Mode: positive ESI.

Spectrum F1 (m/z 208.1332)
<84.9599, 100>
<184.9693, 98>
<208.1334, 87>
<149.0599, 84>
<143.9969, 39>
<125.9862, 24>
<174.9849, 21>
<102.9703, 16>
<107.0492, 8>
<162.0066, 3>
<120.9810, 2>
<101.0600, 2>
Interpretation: Best ion formula, uncertain: C12H18NO2+. Much of the strong signal is not assigned to this ion. Elutes at 2.2 min.

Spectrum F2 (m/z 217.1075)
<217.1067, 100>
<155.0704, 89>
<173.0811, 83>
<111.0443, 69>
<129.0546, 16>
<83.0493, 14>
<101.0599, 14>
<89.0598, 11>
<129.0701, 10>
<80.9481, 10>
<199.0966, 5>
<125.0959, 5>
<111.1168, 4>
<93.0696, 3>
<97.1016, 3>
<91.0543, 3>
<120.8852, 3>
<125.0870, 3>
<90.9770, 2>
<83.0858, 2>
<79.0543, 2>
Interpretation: [M+H]+ of C10H16O5; best candidate, uncertain: Lactone G (AA-DEG), O=C1CCCCC(=O)OCCOCCO1. Estimated probability 0.61. Elutes at 4.8 min.
Candidates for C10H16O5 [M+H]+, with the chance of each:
- Lactone G (AA-DEG), O=C1CCCCC(=O)OCCOCCO1, p=0.61
- not listed, p=0.39
Fragment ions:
- 217.1067 = C10H17O5+ precursor
- 199.0966 = C10H15O4+ (H2O lost)
- 173.0811 = C8H13O4+ (C2H4O lost)
- 155.0704 = C8H11O3+ (C2H6O2 lost)
- 129.0546 = C6H9O3+ (C4H8O2 lost)
- 125.0959 = C8H13O+ (C2H4O4 lost)
- 111.1168 = C8H15+
- 111.0443 = C6H7O2+
- 101.0599 = C5H9O2+
- 89.0598 = C4H9O2+
- 83.0493 = C5H7O+

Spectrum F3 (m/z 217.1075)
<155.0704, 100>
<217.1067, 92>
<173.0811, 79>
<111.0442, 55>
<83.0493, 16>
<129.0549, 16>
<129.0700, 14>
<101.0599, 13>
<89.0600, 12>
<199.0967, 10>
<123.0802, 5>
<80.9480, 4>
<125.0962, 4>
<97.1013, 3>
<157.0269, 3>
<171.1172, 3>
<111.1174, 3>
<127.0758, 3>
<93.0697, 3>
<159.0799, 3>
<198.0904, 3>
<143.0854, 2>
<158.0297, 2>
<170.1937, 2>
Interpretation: [M+H]+ of C10H16O5; best candidate, uncertain: Lactone G (AA-DEG), O=C1CCCCC(=O)OCCOCCO1. Estimated probability 0.61. Elutes at 3.5 min.
Candidates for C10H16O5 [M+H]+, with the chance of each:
- Lactone G (AA-DEG), O=C1CCCCC(=O)OCCOCCO1, p=0.61
- not listed, p=0.39
Fragment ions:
- 217.1067 = C10H17O5+ precursor
- 199.0967 = C10H15O4+ (H2O lost)
- 173.0811 = C8H13O4+ (C2H4O lost)
- 155.0704 = C8H11O3+ (C2H6O2 lost)
- 129.0549 = C6H9O3+ (C4H8O2 lost)
- 123.0802 = C8H11O+ (C2H6O4 lost)
- 111.0442 = C6H7O2+
- 101.0599 = C5H9O2+
- 89.0600 = C4H9O2+
- 83.0493 = C5H7O+

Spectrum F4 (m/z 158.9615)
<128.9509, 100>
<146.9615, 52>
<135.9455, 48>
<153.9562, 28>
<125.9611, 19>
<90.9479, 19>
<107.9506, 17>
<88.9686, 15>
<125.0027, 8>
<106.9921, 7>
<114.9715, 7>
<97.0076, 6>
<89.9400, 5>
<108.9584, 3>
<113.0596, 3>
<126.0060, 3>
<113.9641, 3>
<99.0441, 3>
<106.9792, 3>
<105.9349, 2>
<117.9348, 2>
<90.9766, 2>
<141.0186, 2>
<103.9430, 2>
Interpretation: Likely inorganic or metal-containing ion. Estimated probability 0.80. Elutes at 1.9 min.

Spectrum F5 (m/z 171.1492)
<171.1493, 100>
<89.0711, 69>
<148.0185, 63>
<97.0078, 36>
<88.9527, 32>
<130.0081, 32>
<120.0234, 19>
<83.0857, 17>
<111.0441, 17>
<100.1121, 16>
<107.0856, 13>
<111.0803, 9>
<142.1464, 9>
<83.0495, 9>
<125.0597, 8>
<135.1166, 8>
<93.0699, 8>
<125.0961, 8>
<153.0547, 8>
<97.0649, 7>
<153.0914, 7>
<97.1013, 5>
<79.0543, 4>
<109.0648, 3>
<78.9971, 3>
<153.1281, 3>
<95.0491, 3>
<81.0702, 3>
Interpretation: Best ion formula, uncertain: C9H19N2O+. This spectrum alone may not be enough to confirm it. Elutes at 2.5 min.

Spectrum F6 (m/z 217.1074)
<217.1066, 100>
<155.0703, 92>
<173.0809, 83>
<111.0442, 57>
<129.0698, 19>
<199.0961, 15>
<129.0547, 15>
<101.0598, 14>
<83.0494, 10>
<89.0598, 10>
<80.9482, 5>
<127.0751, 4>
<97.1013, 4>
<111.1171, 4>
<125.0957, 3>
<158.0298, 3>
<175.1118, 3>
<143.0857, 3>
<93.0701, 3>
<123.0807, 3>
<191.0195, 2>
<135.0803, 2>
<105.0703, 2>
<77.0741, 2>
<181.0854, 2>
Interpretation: [M+H]+ of C10H16O5; best candidate, uncertain: Lactone G (AA-DEG), O=C1CCCCC(=O)OCCOCCO1. Estimated probability 0.61. Elutes at 3.0 min.
Candidates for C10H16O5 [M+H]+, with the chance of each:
- Lactone G (AA-DEG), O=C1CCCCC(=O)OCCOCCO1, p=0.61
- not listed, p=0.39
Fragment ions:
- 217.1066 = C10H17O5+ precursor
- 199.0961 = C10H15O4+ (H2O lost)
- 173.0809 = C8H13O4+ (C2H4O lost)
- 155.0703 = C8H11O3+ (C2H6O2 lost)
- 129.0547 = C6H9O3+ (C4H8O2 lost)
- 127.0751 = C7H11O2+ (C3H6O3 lost)
- 111.1171 = C8H15+
- 111.0442 = C6H7O2+
- 101.0598 = C5H9O2+
- 97.1013 = C7H13+
- 89.0598 = C4H9O2+
- 83.0494 = C5H7O+

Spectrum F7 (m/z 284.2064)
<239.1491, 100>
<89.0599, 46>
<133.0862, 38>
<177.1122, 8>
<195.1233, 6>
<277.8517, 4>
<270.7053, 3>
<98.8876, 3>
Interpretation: [M+NH4]+ of C12H26O6; best candidate, uncertain: 3,6,9,12,15-Pentaoxaheptadecan-1-ol, CCOCCOCCOCCOCCOCCO. Class: Organooxygen compounds. Estimated probability 0.54. Elutes at 2.5 min.
Candidates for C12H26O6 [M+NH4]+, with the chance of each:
- 3,6,9,12,15-Pentaoxaheptadecan-1-ol, CCOCCOCCOCCOCCOCCO, p=0.54
- not listed, p=0.46
Fragment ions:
- 239.1491 = C10H23O6+ (C2H7N lost)
- 195.1233 = C8H19O5+ (C4H11NO lost)
- 133.0862 = C6H13O3+
- 89.0599 = C4H9O2+

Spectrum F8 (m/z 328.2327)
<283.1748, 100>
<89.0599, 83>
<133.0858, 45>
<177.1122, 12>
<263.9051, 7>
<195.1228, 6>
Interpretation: [M+NH4]+ of C14H30O7; best candidate, uncertain: CCOCCOCCOCCOCCOCCOCCO. Class: Organooxygen compounds. Estimated probability 0.63. Elutes at 3.0 min.
Candidates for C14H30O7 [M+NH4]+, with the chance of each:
- CCOCCOCCOCCOCCOCCOCCO, p=0.63
- not listed, p=0.37
Fragment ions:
- 283.1748 = C12H27O7+ (C2H7N lost)
- 195.1228 = C8H19O5+
- 177.1122 = C8H17O4+
- 133.0858 = C6H13O3+
- 89.0599 = C4H9O2+

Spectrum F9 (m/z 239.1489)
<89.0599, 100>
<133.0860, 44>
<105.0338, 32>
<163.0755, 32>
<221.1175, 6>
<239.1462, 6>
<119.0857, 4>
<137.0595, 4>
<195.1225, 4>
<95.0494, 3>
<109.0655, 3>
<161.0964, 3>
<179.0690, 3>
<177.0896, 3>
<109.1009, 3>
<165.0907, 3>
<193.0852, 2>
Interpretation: Likely pentaethylene glycol, OCCOCCOCCOCCOCCO (C10H22O6, [M+H]+). Class: Organooxygen compounds. Estimated probability 0.74. Elutes at 2.5 min.
Candidates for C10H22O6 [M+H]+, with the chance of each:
- pentaethylene glycol, OCCOCCOCCOCCOCCO, p=0.74
- not listed, p=0.26
Fragment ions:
- 133.0860 = C6H13O3+ from *CCOCCOCCO
- 105.0338 = C7H5O+
- 89.0599 = C4H9O2+ from *CCOCCO

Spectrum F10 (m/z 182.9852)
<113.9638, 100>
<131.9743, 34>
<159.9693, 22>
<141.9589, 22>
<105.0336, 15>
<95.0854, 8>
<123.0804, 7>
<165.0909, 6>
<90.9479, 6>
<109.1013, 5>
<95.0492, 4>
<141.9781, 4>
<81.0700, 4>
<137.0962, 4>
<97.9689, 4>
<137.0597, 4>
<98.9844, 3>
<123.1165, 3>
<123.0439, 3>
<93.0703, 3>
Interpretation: No confident formula. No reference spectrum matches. Elutes at 1.3 min.

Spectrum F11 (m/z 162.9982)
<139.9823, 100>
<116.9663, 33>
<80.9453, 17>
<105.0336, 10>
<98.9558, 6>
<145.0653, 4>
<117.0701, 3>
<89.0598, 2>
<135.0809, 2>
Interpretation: Likely inorganic or metal-containing ion. Estimated probability 0.80. Elutes at 2.4 min.

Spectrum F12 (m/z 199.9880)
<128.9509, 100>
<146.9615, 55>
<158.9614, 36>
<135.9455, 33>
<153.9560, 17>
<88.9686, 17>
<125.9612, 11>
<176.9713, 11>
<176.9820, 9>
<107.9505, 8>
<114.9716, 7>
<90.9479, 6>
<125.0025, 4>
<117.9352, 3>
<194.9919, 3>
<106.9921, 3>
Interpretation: Likely inorganic or metal-containing ion. Estimated probability 0.80. Elutes at 3.8 min.

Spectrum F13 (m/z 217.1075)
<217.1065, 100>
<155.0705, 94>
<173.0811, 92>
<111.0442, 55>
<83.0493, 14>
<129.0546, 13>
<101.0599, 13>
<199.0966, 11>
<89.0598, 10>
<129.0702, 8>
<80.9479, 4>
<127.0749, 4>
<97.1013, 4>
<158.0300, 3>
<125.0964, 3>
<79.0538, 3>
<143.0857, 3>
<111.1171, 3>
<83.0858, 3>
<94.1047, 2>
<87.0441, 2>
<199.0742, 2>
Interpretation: [M+H]+ of C10H16O5; best candidate, uncertain: Lactone G (AA-DEG), O=C1CCCCC(=O)OCCOCCO1. Estimated probability 0.61. Elutes at 4.2 min.
Candidates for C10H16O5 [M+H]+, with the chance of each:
- Lactone G (AA-DEG), O=C1CCCCC(=O)OCCOCCO1, p=0.61
- not listed, p=0.39
Fragment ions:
- 217.1065 = C10H17O5+ precursor
- 199.0966 = C10H15O4+ (H2O lost)
- 173.0811 = C8H13O4+ (C2H4O lost)
- 155.0705 = C8H11O3+ (C2H6O2 lost)
- 129.0546 = C6H9O3+ (C4H8O2 lost)
- 127.0749 = C7H11O2+ (C3H6O3 lost)
- 111.0442 = C6H7O2+
- 101.0599 = C5H9O2+
- 97.1013 = C7H13+
- 89.0598 = C4H9O2+
- 83.0493 = C5H7O+

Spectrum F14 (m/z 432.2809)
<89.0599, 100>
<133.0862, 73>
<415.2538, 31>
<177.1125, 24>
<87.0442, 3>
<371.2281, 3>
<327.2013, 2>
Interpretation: Likely Nonaethylene glycol, OCCOCCOCCOCCOCCOCCOCCOCCOCCO (C18H38O10, [M+NH4]+). Class: Organooxygen compounds. Estimated probability 0.88. Elutes at 3.9 min.
Candidates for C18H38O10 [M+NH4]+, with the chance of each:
- Nonaethylene glycol, OCCOCCOCCOCCOCCOCCOCCOCCOCCO, p=0.88
- not listed, p=0.12
Fragment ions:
- 415.2538 = C18H39O10+ (NH3 lost)
- 177.1125 = C8H17O4+ from *CCOCCOCCOCCO
- 133.0862 = C6H13O3+ from *CCOCCOCCO
- 89.0599 = C4H9O2+ from *CCOCCO

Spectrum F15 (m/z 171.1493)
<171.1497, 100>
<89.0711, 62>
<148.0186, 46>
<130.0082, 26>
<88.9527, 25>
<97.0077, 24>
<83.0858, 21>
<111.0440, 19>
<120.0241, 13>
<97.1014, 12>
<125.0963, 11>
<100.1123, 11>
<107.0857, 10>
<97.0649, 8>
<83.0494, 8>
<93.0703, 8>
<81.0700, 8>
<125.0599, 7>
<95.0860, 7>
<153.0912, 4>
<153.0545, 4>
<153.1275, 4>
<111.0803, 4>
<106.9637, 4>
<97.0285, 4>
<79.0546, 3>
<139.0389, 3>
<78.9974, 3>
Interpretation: Ion C9H19N2O+, likely [M+H]+ of C9H18N2O; structure open. Estimated probability 0.83. Elutes at 1.7 min.
Fragment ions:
- 171.1497 = C9H19N2O+ precursor
- 125.0963 = C8H13O+ (CH6N2 lost)
- 111.0803 = C7H11O+ (C2H8N2 lost)
- 107.0857 = C8H11+ (CH8N2O lost)
- 100.1123 = C6H14N+ (C3H5NO lost)
- 97.1014 = C7H13+ (C2H6N2O lost)
- 97.0649 = C6H9O+ (C3H10N2 lost)
- 95.0860 = C7H11+ (C2H8N2O lost)
- 93.0703 = C7H9+ (C2H10N2O lost)
- 89.0711 = C3H9N2O+ (C6H10 lost)
- 83.0858 = C6H11+ (C3H8N2O lost)
- 83.0494 = C5H7O+ (C4H12N2 lost)
- 81.0700 = C6H9+ (C3H10N2O lost)
- 79.0546 = C6H7+ (C3H12N2O lost)

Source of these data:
MS platform: Q-Exactive
Sample: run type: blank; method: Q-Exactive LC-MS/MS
Dataset: DOM Scripps Pier - 02162016
